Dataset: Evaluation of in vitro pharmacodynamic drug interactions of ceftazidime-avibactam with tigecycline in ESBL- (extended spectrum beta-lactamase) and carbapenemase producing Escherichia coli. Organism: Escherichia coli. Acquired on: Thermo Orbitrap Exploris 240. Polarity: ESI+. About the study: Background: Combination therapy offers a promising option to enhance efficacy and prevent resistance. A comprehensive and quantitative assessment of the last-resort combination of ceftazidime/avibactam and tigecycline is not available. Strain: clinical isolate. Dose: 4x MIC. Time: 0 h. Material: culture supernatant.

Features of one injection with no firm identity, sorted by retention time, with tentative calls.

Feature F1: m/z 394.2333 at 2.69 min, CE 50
55.0542: 5% C4H7+; 70.0651: 7% C4H8N+; 72.0806: 64% C4H10N+; 86.0964: 36% C5H12N+; 91.0543: 14% C7H7+; 95.1175: 3%; 119.0493: 12% C8H7O+; 120.0816: 6% C8H10N+; 130.0657: 4%; 136.0755: 100% C8H10NO+; 185.1657: 5%; 235.1452: 10%; 305.8619: 4%; 384.3205: 4%
Best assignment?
Tentatively Tyr-Val-Leu, CC(C)CC(NC(=O)C(NC(=O)C(N)Cc1ccc(O)cc1)C(C)C)C(=O)O or a related isomer (C20H31N3O5, [M+H]+). Estimated probability 0.52.
Ranked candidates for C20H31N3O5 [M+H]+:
0.25 Tyr-Val-Leu, CC(C)CC(NC(=O)C(NC(=O)C(N)Cc1ccc(O)cc1)C(C)C)C(=O)O
0.07 Tyr-Val-Ile, CCC(C)C(NC(=O)C(NC(=O)C(N)Cc1ccc(O)cc1)C(C)C)C(=O)O
0.68 none of these

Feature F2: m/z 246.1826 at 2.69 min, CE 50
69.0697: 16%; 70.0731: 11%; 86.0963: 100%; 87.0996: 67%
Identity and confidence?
By mass alone: 86.0963 C5H12N+, 69.0697 C5H9+. The spectrum may be mixed.

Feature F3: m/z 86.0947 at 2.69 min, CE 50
41.0385: 21% C3H5+ (C2H7N lost); 43.0541: 9% C3H7+ (C2H5N lost); 44.0494: 73% C2H6N+ (C3H6 lost); 57.0572: 10%; 58.0650: 4% C3H8N+ (C2H4 lost); 69.0698: 43% C5H9+ (NH3 lost); 86.0963: 100% precursor
Which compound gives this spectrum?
Ion C5H12N+, likely [M+H]+ of C5H11N; structure open. Estimated probability 0.83.
Ranked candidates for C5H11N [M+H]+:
0.11 Piperidine, C1CCNCC1
0.89 none of these

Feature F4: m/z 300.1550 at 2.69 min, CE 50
60.0006: 27%; 70.0648: 28% C4H8N+; 72.0808: 100% C4H10N+; 84.0445: 57% C4H6NO+; 86.0965: 66% C5H12N+; 90.0547: 28% C3H8NO2+; 109.8616: 27%; 141.1022: 51% C7H13N2O+; 183.1125: 53% C9H15N2O2+; 225.7567: 25%; 251.2751: 30%; 277.9025: 28%
Annotation?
Ion C13H22N3O5+, likely [M+H]+ of C13H21N3O5; structure open. Estimated probability 0.72.
Ranked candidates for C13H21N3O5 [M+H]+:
0.16 CC(NC(=O)C(NC(=O)C1CCC(=O)N1)C(C)C)C(=O)O (in silico)
0.03 CC(NC(=O)C1CCC(=O)N1)C(=O)NC(C(=O)O)C(C)C (in silico)
0.81 none of these

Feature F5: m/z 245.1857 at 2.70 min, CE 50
69.0698: 14% C5H9+; 86.0963: 100% C5H12N+
What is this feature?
Tentatively H-Leu-Ile-OH, CCC(C)C(NC(=O)C(N)CC(C)C)C(=O)O or a related isomer (C12H24N2O3, [M+H]+). Class: Carboxylic acids and derivatives. Estimated probability 0.52.
Ranked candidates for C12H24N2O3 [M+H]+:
0.06 Isoleucylisoleucine, CCC(C)C(N)C(=O)NC(C(=O)O)C(C)CC
0.05 Leucylleucine, CC(C)CC(N)C(=O)NC(CC(C)C)C(=O)O
0.05 H-Leu-Ile-OH, CCC(C)C(NC(=O)C(N)CC(C)C)C(=O)O
0.04 H-Ile-Leu-OH, CCC(C)C(N)C(=O)NC(CC(C)C)C(=O)O
0.80 none of these

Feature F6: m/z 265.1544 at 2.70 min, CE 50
72.0806: 17% C4H10N+; 103.0540: 7% C8H7+; 120.0806: 100% C8H10N+
Best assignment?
[M+H]+ of C14H20N2O3; probably Phenylalanylvaline, CC(C)C(NC(=O)C(N)Cc1ccccc1)C(=O)O or a near isomer. Class: Carboxylic acids and derivatives. Estimated probability 0.79.
Ranked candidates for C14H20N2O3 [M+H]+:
0.79 Phenylalanylvaline, CC(C)C(NC(=O)C(N)Cc1ccccc1)C(=O)O
0.21 none of these

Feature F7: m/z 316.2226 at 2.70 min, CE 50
55.0542: 9% C4H7+; 72.0807: 100% C4H10N+; 86.0962: 5% C5H12N+; 171.1490: 16% C9H19N2O+
Annotation?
[M+H]+ of C15H29N3O4; probably CC(C)C(N)C(=O)NC(C(=O)NC(C(=O)O)C(C)C)C(C)C or a near isomer. Class: Polypeptides. Estimated probability 0.77.
Ranked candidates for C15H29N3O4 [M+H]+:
0.77 CC(C)C(N)C(=O)NC(C(=O)NC(C(=O)O)C(C)C)C(C)C
0.23 none of these

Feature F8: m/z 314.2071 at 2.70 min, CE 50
70.0650: 100% C4H8N+; 72.0806: 11% C4H10N+; 169.1334: 16% C9H17N2O+
What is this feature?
Tentatively Pro-Val-Val, CC(C)C(NC(=O)C(NC(=O)C1CCCN1)C(C)C)C(=O)O or a related isomer (C15H27N3O4, [M+H]+). Estimated probability 0.67.
Ranked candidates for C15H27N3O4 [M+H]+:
0.67 Pro-Val-Val, CC(C)C(NC(=O)C(NC(=O)C1CCCN1)C(C)C)C(=O)O
0.33 none of these

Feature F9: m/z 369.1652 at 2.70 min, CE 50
59.0656: 5%; 69.0334: 7% C4H5O+; 70.0650: 100% C4H8N+; 71.0684: 15%; 83.9576: 5%; 86.0965: 14% C5H12N+; 97.0281: 39% C5H5O2+; 97.0350: 5%; 98.0318: 16%; 98.0964: 13% C6H12N+; 113.0238: 5% C5H5O3+; 120.0811: 7% C8H10N+; 121.0844: 5%; 138.0914: 5% C8H12NO+; 166.0862: 42% C9H12NO2+; 167.0897: 39%; 210.0768: 30% C10H12NO4+; 211.0796: 29%; 314.7246: 5%; 336.7122: 5%
Annotation?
Ion C17H25N2O7+, likely [M+H]+ of C17H24N2O7; structure open. Class: Carboxylic acids and derivatives. A better scan would help confirm this. Estimated probability 0.87.

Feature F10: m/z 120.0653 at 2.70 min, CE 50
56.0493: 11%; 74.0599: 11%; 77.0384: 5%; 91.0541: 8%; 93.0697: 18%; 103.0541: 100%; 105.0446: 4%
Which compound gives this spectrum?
The ion is C4H10NO3+. The spectrum may be mixed.

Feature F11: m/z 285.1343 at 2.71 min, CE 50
70.0655: 4% C4H8N+; 81.0447: 5% C4H5N2+; 82.0526: 17%; 83.0603: 15% C4H7N2+; 95.0603: 6% C5H7N2+; 110.0711: 100% C5H8N3+; 120.0806: 23% C8H10N+; 128.9830: 5%; 140.1440: 4%; 166.0605: 7% C7H8N3O2+; 212.1183: 16% C13H14N3+ (C2H3NO2 lost); 257.1390: 6% C14H17N4O+ (CO lost); 276.9161: 4%; 285.1356: 26% precursor
Best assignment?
[M+H]+ of C15H16N4O2; probably CYCLO(-HIS-PHE), O=C1NC(Cc2cnc[nH]2)C(=O)NC1Cc1ccccc1 or a near isomer. Class: Carboxylic acids and derivatives. Estimated probability 0.70.
Ranked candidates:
0.70 CYCLO(-HIS-PHE), O=C1NC(Cc2cnc[nH]2)C(=O)NC1Cc1ccccc1 as [M+H]+
0.09 Phe-his, NC(Cc1ccccc1)C(=O)NC(Cc1cnc[nH]1)C(=O)O as [M+H-H2O]+
0.21 none of these

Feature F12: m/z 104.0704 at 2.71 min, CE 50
56.0494: 100% C3H6N+ (CH4O2 lost); 60.0807: 9% C3H10N+ (CO2 lost); 61.0106: 98%; 104.0706: 7% precursor
Best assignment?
Ion C4H10NO2+, likely [M+H]+ of C4H9NO2; structure open. Estimated probability 0.84.
Ranked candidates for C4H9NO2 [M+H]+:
0.11 (3-aminooxetan-3-yl)methanol, NC1(CO)COC1
0.89 none of these

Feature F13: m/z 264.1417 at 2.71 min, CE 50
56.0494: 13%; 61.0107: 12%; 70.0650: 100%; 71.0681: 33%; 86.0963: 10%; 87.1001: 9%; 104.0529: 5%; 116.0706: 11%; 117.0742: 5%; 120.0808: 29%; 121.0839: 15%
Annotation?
Ion formula probably C14H19N2O3+. What was isolated is the M+1 isotope of that ion. Estimated probability 0.79.

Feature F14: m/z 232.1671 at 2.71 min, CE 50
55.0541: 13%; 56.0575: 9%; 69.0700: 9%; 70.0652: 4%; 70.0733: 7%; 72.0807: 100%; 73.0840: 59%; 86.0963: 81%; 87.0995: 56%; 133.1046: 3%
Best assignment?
By mass alone: 86.0963 C5H12N+, 72.0807 C4H10N+, 69.0700 C5H9+, 55.0541 C4H7+. The spectrum may be mixed.

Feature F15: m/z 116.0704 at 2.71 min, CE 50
70.0650: 100% C4H8N+ (CH2O2 lost); 116.0705: 19% precursor
What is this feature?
Ion C5H10NO2+, likely [M+H]+ of C5H9NO2; structure open. Class: Carboxylic acids and derivatives. A better scan would help confirm this. Estimated probability 0.78.
Ranked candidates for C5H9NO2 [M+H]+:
0.33 Proline, O=C(O)C1CCCN1
0.67 none of these

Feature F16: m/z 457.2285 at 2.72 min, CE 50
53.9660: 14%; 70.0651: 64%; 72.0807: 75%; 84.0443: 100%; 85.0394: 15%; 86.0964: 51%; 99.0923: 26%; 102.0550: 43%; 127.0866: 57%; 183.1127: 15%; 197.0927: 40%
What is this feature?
Ranked ion formulas (unconfirmed): C20H33N4O8+ 0.54. Top candidate: [M+H]+ of C20H32N4O8. Assuming C20H33N4O8+: peaks explained: 197.0927 C9H13N2O3+, 183.1127 C9H15N2O2+, 127.0866 C6H11N2O+, 102.0550 C4H8NO2+, 99.0923 C5H11N2+, 86.0964 C5H12N+, 85.0394 C3H5N2O+, 84.0443 C4H6NO+, 72.0807 C4H10N+, 70.0651 C4H8N+.

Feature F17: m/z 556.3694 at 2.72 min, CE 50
70.0652: 100% C4H8N+; 72.0807: 98% C4H10N+; 86.0964: 76% C5H12N+; 293.0534: 30%; 498.3413: 31%
What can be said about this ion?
Ion formula probably C27H50N5O7+. A better scan would help confirm this. Estimated probability 0.70.

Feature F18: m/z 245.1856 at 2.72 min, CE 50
55.0540: 4% C4H7+; 56.0494: 6% C3H6N+; 68.0493: 5% C4H6N+; 69.0699: 11% C5H9+; 70.0650: 19% C4H8N+; 70.0733: 9%; 72.0806: 32% C4H10N+; 81.0449: 7% C4H5N2+; 82.0524: 22%; 82.0652: 9% C5H8N+; 84.0443: 11% C4H6NO+; 86.0963: 100% C5H12N+; 87.0996: 52%; 88.0967: 4%; 88.1031: 17%; 91.0540: 6% C7H7+; 110.0711: 7%; 120.0806: 46% C8H10N+; 122.8507: 4%; 130.0652: 13% C9H8N+; 132.0437: 6%; 136.0760: 10%; 139.0862: 13%; 151.0870: 5%; 158.0596: 35%; 174.1030: 8%; 201.1024: 16%; 219.1232: 34%
Identity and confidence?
Tentatively H-Leu-Ile-OH, CCC(C)C(NC(=O)C(N)CC(C)C)C(=O)O or a related isomer (C12H24N2O3, [M+H]+). Class: Carboxylic acids and derivatives. Estimated probability 0.56.

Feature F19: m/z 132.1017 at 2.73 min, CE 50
41.0385: 5% C3H5+ (C3H9NO2 lost); 43.0541: 3%; 44.0493: 11% C2H6N+ (C4H8O2 lost); 56.0495: 7% C3H6N+ (C3H8O2 lost); 57.0334: 37% C3H5O+ (C3H9NO lost); 58.0285: 9% C2H4NO+ (C4H10O lost); 58.0651: 8% C3H8N+ (C3H6O2 lost); 68.0494: 6% C4H6N+ (C2H8O2 lost); 69.0699: 8% C5H9+ (CH5NO2 lost); 84.0444: 8% C4H6NO+ (C2H8O lost); 86.0600: 7% C4H8NO+ (C2H6O lost); 86.0963: 100% C5H12N+ (CH2O2 lost); 132.1022: 3% precursor
Which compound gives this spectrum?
[M+H]+ of C6H13NO2; probably Leucine, CC(C)CC(N)C(=O)O or a near isomer. Class: Carboxylic acids and derivatives. Estimated probability 0.83.
Ranked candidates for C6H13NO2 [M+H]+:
0.83 Leucine, CC(C)CC(N)C(=O)O
0.17 none of these
